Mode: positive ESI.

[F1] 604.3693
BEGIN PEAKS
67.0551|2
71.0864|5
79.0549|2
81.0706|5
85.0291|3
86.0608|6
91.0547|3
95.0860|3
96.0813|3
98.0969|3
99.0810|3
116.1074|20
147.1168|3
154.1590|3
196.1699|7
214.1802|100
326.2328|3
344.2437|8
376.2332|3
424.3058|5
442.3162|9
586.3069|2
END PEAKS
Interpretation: Best ion formula, uncertain: C30H54NO11+. (p = 0.56). Energy setting: 27.5.
Peaks: m/z 71.0864 C5H11+; m/z 81.0706 C6H9+; m/z 86.0608 C4H8NO+; m/z 116.1074 C6H14NO+; m/z 196.1699 C12H22NO+; m/z 214.1802 C12H24NO2+; m/z 344.2437 C18H34NO5+; m/z 424.3058 C24H42NO5+ (C6H12O6 lost); m/z 442.3162 C24H44NO6+ (C6H10O5 lost)

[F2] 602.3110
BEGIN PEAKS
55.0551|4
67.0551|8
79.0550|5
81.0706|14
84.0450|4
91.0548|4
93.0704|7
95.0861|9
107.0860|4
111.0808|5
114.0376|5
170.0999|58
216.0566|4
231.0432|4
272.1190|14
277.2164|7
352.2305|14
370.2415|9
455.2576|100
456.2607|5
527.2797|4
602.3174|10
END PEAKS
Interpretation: By mass alone: 95.0861 C7H11+, 93.0704 C7H9+. Energy setting: 27.5.

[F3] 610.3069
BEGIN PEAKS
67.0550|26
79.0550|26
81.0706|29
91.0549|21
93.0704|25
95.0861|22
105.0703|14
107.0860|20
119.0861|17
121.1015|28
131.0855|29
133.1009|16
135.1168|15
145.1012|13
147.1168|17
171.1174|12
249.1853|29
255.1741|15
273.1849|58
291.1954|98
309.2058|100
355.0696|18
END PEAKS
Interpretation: Best ion formula, uncertain: C27H48NO14+. (p = 0.58). Energy setting: 27.5.
Peaks: m/z 67.0550 C5H7+; m/z 79.0550 C6H7+; m/z 81.0706 C6H9+; m/z 91.0549 C7H7+; m/z 93.0704 C7H9+; m/z 95.0861 C7H11+; m/z 105.0703 C8H9+; m/z 107.0860 C8H11+; m/z 119.0861 C9H11+; m/z 121.1015 C9H13+; m/z 131.0855 C10H11+; m/z 133.1009 C10H13+; m/z 135.1168 C10H15+; m/z 145.1012 C11H13+; m/z 147.1168 C11H15+; m/z 171.1174 C13H15+; m/z 249.1853 C16H25O2+; m/z 255.1741 C18H23O+; m/z 273.1849 C18H25O2+; m/z 291.1954 C18H27O3+; m/z 309.2058 C18H29O4+

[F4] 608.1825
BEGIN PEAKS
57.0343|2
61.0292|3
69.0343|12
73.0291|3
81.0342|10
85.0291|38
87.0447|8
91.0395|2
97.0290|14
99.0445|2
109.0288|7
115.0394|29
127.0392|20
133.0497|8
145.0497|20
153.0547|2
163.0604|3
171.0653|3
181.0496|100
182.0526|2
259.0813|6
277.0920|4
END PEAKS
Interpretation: Likely formula C24H30O17 ([M+NH4]+, ion C24H34NO17+). (p = 0.84). Energy setting: 27.5.
Peaks: m/z 69.0343 C4H5O+; m/z 81.0342 C5H5O+; m/z 85.0291 C4H5O2+; m/z 87.0447 C4H7O2+; m/z 97.0290 C5H5O2+; m/z 109.0288 C6H5O2+; m/z 115.0394 C5H7O3+; m/z 127.0392 C6H7O3+; m/z 133.0497 C5H9O4+; m/z 145.0497 C6H9O4+; m/z 181.0496 C9H9O4+; m/z 259.0813 C11H15O7+; m/z 277.0920 C11H17O8+

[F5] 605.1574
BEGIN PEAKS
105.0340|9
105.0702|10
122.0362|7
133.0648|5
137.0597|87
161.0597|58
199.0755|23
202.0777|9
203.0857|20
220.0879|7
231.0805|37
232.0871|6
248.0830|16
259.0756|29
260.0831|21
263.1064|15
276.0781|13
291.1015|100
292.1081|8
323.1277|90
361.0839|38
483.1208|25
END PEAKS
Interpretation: By mass alone: 105.0702 C8H9+. Candidate ion formulas, none certain: C32H30O10P+, score 0.14; C22H29N4O16+, score 0.14. Energy setting: 27.5.

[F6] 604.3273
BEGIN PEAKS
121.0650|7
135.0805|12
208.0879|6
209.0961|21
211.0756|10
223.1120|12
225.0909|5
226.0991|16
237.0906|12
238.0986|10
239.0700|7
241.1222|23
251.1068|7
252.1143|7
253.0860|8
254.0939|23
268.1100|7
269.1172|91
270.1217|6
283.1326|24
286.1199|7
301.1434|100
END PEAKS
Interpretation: Candidate ion formulas, none certain: C36H46NO7+, score 0.69. Top candidate: [M+H]+ of C36H45NO7. Assuming C36H46NO7+: fragments: 301.1434 C18H21O4+, 283.1326 C18H19O3+, 269.1172 C17H17O3+, 253.0860 C16H13O3+, 251.1068 C17H15O2+, 241.1222 C16H17O2+, 239.0700 C15H11O3+, 237.0906 C16H13O2+, 225.0909 C15H13O2+, 223.1120 C16H15O+, 211.0756 C14H11O2+, 209.0961 C15H13O+, 135.0805 C9H11O+, 121.0650 C8H9O+. Energy setting: 27.5.

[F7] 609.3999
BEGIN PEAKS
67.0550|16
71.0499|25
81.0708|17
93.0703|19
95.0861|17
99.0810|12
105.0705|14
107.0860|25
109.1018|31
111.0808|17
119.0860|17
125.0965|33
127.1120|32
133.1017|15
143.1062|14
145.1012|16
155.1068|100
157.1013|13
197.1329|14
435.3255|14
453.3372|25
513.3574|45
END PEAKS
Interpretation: Likely formula C34H56O9 ([M+H]+, ion C34H57O9+). (p = 0.86). Energy setting: 27.5.
Peaks: m/z 67.0550 C5H7+; m/z 71.0499 C4H7O+; m/z 81.0708 C6H9+; m/z 93.0703 C7H9+; m/z 95.0861 C7H11+; m/z 99.0810 C6H11O+; m/z 105.0705 C8H9+; m/z 107.0860 C8H11+; m/z 109.1018 C8H13+; m/z 111.0808 C7H11O+; m/z 119.0860 C9H11+; m/z 125.0965 C8H13O+; m/z 127.1120 C8H15O+; m/z 133.1017 C10H13+; m/z 143.1062 C8H15O2+; m/z 145.1012 C11H13+; m/z 155.1068 C9H15O2+; m/z 157.1013 C12H13+; m/z 197.1329 C15H17+; m/z 513.3574 C32H49O5+ (C2H8O4 lost)

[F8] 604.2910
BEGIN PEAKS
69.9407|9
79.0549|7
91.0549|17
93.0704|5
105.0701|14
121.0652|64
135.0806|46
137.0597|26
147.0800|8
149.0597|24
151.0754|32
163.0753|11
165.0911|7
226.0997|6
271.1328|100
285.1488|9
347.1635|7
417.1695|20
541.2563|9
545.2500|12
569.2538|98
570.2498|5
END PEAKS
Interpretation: Best ion formula, uncertain: C35H42NO8+. (p = 0.58). Energy setting: 27.5.
Peaks: m/z 79.0549 C6H7+; m/z 91.0549 C7H7+; m/z 93.0704 C7H9+; m/z 105.0701 C8H9+; m/z 121.0652 C8H9O+; m/z 135.0806 C9H11O+; m/z 137.0597 C8H9O2+; m/z 147.0800 C10H11O+; m/z 149.0597 C9H9O2+; m/z 151.0754 C9H11O2+; m/z 163.0753 C10H11O2+; m/z 165.0911 C10H13O2+; m/z 271.1328 C17H19O3+; m/z 285.1488 C18H21O3+; m/z 347.1635 C23H23O3+; m/z 417.1695 C26H25O5+ (C9H17NO3 lost); m/z 569.2538 C35H37O7+ (H2O + NH3 lost); m/z 570.2498 C34H36NO7+ (CH6O lost)

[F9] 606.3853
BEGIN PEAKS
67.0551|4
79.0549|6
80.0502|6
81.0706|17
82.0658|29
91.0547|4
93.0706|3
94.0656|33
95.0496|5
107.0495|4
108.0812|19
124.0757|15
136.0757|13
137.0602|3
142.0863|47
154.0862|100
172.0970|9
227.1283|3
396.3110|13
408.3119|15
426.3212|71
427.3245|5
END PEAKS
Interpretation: Tentatively the lipid HexCer 24:2;O5 (C30H55NO11, [M+H]+). (p = 0.52). Energy setting: 27.5.
Peaks: m/z 79.0549 C6H7+; m/z 80.0502 C5H6N+; m/z 81.0706 C6H9+; m/z 82.0658 C5H8N+; m/z 91.0547 C7H7+; m/z 94.0656 C6H8N+; m/z 95.0496 C6H7O+; m/z 108.0812 C7H10N+; m/z 124.0757 C7H10NO+; m/z 136.0757 C8H10NO+; m/z 142.0863 C7H12NO2+; m/z 154.0862 C8H12NO2+; m/z 172.0970 C8H14NO3+; m/z 396.3110 C23H42NO4+; m/z 408.3119 C24H42NO4+ (C6H14O7 lost); m/z 426.3212 C24H44NO5+ (C6H12O6 lost)

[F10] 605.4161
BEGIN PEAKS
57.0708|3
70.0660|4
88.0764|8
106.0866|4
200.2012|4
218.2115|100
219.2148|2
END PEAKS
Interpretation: Candidate ion formulas, none certain: C34H57N2O7+, score 0.55. Assuming C34H57N2O7+: fragment formulas: 218.2115 C12H28NO2+, 200.2012 C12H26NO+, 106.0866 C4H12NO2+, 88.0764 C4H10NO+, 70.0660 C4H8N+. Energy setting: 27.5.

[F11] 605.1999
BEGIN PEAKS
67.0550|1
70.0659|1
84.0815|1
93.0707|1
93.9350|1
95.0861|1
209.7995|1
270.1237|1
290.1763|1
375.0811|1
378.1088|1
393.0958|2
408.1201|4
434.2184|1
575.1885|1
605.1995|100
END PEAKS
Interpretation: Precursor loses CH2O to 575.1885. By mass alone: 95.0861 C7H11+. Energy setting: 27.5.

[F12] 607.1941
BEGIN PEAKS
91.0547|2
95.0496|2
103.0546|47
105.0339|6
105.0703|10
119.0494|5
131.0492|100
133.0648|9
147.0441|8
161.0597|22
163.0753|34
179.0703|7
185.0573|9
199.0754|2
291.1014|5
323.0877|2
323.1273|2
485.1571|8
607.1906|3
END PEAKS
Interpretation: By mass alone: 105.0703 C8H9+, 103.0546 C8H7+. Candidate ion formulas, none certain: C34H32NaO9+, score 0.15. Energy setting: 27.5.

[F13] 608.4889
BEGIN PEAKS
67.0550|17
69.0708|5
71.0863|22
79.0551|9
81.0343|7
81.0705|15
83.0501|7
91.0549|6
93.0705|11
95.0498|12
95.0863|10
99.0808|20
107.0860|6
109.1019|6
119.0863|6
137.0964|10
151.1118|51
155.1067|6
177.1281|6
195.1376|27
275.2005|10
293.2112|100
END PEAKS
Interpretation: Likely formula C36H62O6 ([M+NH4]+, ion C36H66NO6+). (p = 0.76). Energy setting: 27.5.
Peaks: m/z 67.0550 C5H7+; m/z 69.0708 C5H9+; m/z 71.0863 C5H11+; m/z 79.0551 C6H7+; m/z 81.0343 C5H5O+; m/z 81.0705 C6H9+; m/z 83.0501 C5H7O+; m/z 91.0549 C7H7+; m/z 93.0705 C7H9+; m/z 95.0498 C6H7O+; m/z 95.0863 C7H11+; m/z 99.0808 C6H11O+; m/z 107.0860 C8H11+; m/z 109.1019 C8H13+; m/z 119.0863 C9H11+; m/z 137.0964 C9H13O+; m/z 151.1118 C10H15O+; m/z 155.1067 C9H15O2+; m/z 177.1281 C12H17O+; m/z 195.1376 C12H19O2+; m/z 275.2005 C18H27O2+; m/z 293.2112 C18H29O3+

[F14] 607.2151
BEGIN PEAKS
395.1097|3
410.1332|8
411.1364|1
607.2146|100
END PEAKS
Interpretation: Likely formula C31H36O11 ([M+Na]+, ion C31H36NaO11+). (p = 0.96). Energy setting: 27.5.
Peaks: m/z 395.1097 C20H20NaO7+; m/z 410.1332 C21H23NaO7+•; m/z 607.2146 precursor
Chance of each structure for C31H36O11 [M+Na]+: buddlenol B, COc1cc(C(O)C(CO)Oc2c(OC)cc(C3Oc4c(OC)cc(C=CCO)cc4C3CO)cc2OC)ccc1O: 0.25; Hedyotol C, COc1cc(C(O)C(CO)Oc2c(OC)cc(C3OCC4C(c5ccc(O)c(OC)c5)OCC34)cc2OC)ccc1O: 0.23; not listed: 0.52

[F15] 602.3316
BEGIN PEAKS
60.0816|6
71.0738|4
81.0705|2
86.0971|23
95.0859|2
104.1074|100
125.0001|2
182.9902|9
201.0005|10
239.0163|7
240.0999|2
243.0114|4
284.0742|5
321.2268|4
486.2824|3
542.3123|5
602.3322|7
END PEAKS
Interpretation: By mass alone: 104.1074 C5H14NO+, 86.0971 C5H12N+. Possible markers: 104.1074 (choline). Energy setting: 27.5.

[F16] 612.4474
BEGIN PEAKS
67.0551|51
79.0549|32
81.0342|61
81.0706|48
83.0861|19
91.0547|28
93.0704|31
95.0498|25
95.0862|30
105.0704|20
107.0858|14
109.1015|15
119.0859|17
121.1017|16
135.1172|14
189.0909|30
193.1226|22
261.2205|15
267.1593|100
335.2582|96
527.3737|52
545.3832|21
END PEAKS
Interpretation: Likely formula C34H58O8 ([M+NH4]+, ion C34H62NO8+). (p = 0.80). Energy setting: 27.5.
Peaks: m/z 67.0551 C5H7+; m/z 79.0549 C6H7+; m/z 81.0342 C5H5O+; m/z 81.0706 C6H9+; m/z 83.0861 C6H11+; m/z 91.0547 C7H7+; m/z 93.0704 C7H9+; m/z 95.0498 C6H7O+; m/z 95.0862 C7H11+; m/z 105.0704 C8H9+; m/z 107.0858 C8H11+; m/z 109.1015 C8H13+; m/z 119.0859 C9H11+; m/z 121.1017 C9H13+; m/z 135.1172 C10H15+; m/z 189.0909 C12H13O2+; m/z 193.1226 C12H17O2+; m/z 261.2205 C18H29O+; m/z 267.1593 C15H23O4+; m/z 335.2582 C21H35O3+; m/z 527.3737 C33H51O5+ (CH11NO3 lost); m/z 545.3832 C33H53O6+ (CH9NO2 lost)

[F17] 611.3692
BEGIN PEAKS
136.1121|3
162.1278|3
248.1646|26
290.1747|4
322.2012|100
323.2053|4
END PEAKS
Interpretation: Candidate ion formulas, none certain: C35H51N2O7+, score 0.59. Assuming C35H51N2O7+: assigned ions: 322.2012 C18H28NO4+, 290.1747 C17H24NO3+, 248.1646 C15H22NO2+. Energy setting: 27.5.

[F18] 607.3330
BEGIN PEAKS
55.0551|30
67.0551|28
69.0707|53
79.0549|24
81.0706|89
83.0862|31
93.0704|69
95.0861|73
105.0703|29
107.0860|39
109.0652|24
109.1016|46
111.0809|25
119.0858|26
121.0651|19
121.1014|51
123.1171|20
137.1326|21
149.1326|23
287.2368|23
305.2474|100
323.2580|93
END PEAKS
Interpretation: Best ion formula, uncertain: C29H51O13+. (p = 0.59). Energy setting: 27.5.
Peaks: m/z 55.0551 C4H7+; m/z 67.0551 C5H7+; m/z 69.0707 C5H9+; m/z 79.0549 C6H7+; m/z 81.0706 C6H9+; m/z 83.0862 C6H11+; m/z 93.0704 C7H9+; m/z 95.0861 C7H11+; m/z 105.0703 C8H9+; m/z 107.0860 C8H11+; m/z 109.0652 C7H9O+; m/z 109.1016 C8H13+; m/z 111.0809 C7H11O+; m/z 119.0858 C9H11+; m/z 121.0651 C8H9O+; m/z 121.1014 C9H13+; m/z 123.1171 C9H15+; m/z 137.1326 C10H17+; m/z 149.1326 C11H17+; m/z 287.2368 C20H31O+; m/z 305.2474 C20H33O2+; m/z 323.2580 C20H35O3+

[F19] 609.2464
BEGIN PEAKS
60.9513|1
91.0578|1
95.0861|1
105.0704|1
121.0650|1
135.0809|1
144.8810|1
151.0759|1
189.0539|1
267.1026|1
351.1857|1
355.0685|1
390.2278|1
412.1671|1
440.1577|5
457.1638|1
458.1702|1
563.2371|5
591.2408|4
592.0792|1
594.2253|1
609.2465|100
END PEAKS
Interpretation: By mass alone: 151.0759 C9H11O2+, 135.0809 C9H11O+, 121.0650 C8H9O+, 105.0704 C8H9+, 95.0861 C7H11+. Energy setting: 27.5.

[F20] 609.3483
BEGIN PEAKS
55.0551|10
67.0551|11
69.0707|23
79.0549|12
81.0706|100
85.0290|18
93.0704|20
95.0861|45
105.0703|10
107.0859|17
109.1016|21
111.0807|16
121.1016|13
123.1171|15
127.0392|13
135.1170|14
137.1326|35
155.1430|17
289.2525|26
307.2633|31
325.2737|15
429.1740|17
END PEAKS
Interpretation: Likely formula C29H52O13 ([M+H]+, ion C29H53O13+). (p = 0.80). Energy setting: 27.5.
Peaks: m/z 55.0551 C4H7+; m/z 67.0551 C5H7+; m/z 69.0707 C5H9+; m/z 79.0549 C6H7+; m/z 81.0706 C6H9+; m/z 85.0290 C4H5O2+; m/z 93.0704 C7H9+; m/z 95.0861 C7H11+; m/z 105.0703 C8H9+; m/z 107.0859 C8H11+; m/z 109.1016 C8H13+; m/z 111.0807 C7H11O+; m/z 121.1016 C9H13+; m/z 123.1171 C9H15+; m/z 127.0392 C6H7O3+; m/z 135.1170 C10H15+; m/z 137.1326 C10H17+; m/z 155.1430 C10H19O+; m/z 289.2525 C20H33O+; m/z 307.2633 C20H35O2+; m/z 325.2737 C20H37O3+

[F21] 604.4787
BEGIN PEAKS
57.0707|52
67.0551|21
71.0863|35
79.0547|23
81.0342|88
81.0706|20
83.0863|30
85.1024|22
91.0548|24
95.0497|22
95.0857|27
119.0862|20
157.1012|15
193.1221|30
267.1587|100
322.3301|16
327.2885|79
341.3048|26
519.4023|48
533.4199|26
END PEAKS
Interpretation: Best ion formula, uncertain: C33H66NO8+. (p = 0.74). Energy setting: 27.5.
Peaks: m/z 57.0707 C4H9+; m/z 67.0551 C5H7+; m/z 71.0863 C5H11+; m/z 79.0547 C6H7+; m/z 81.0342 C5H5O+; m/z 81.0706 C6H9+; m/z 83.0863 C6H11+; m/z 91.0548 C7H7+; m/z 95.0497 C6H7O+; m/z 95.0857 C7H11+; m/z 119.0862 C9H11+; m/z 157.1012 C12H13+; m/z 193.1221 C12H17O2+; m/z 267.1587 C15H23O4+; m/z 327.2885 C20H39O3+; m/z 341.3048 C21H41O3+; m/z 533.4199 C33H57O5+ (H9NO3 lost)
Chance of each structure for C33H62O8 [M+NH4]+: PM-toxin B, CCCCCC(O)CC(=O)CCCCCC(O)CC(=O)CCCCCC(O)CC(=O)CCCCCC(O)CC(C)O: 0.18; not listed: 0.82

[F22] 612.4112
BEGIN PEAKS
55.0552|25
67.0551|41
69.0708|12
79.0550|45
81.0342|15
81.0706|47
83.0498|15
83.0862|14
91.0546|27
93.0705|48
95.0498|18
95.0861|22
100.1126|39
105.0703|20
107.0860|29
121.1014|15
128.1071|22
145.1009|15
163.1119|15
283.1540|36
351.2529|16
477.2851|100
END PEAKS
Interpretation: Best ion formula, uncertain: C33H58NO9+. (p = 0.78). Energy setting: 27.5.
Peaks: m/z 55.0552 C4H7+; m/z 67.0551 C5H7+; m/z 69.0708 C5H9+; m/z 79.0550 C6H7+; m/z 81.0342 C5H5O+; m/z 81.0706 C6H9+; m/z 83.0498 C5H7O+; m/z 83.0862 C6H11+; m/z 91.0546 C7H7+; m/z 93.0705 C7H9+; m/z 95.0498 C6H7O+; m/z 95.0861 C7H11+; m/z 105.0703 C8H9+; m/z 107.0860 C8H11+; m/z 121.1014 C9H13+; m/z 145.1009 C11H13+; m/z 163.1119 C11H15O+; m/z 283.1540 C15H23O5+; m/z 351.2529 C21H35O4+

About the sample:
Species named by the depositors: Stemona japonica
MS platform: Q Exactive
Dataset: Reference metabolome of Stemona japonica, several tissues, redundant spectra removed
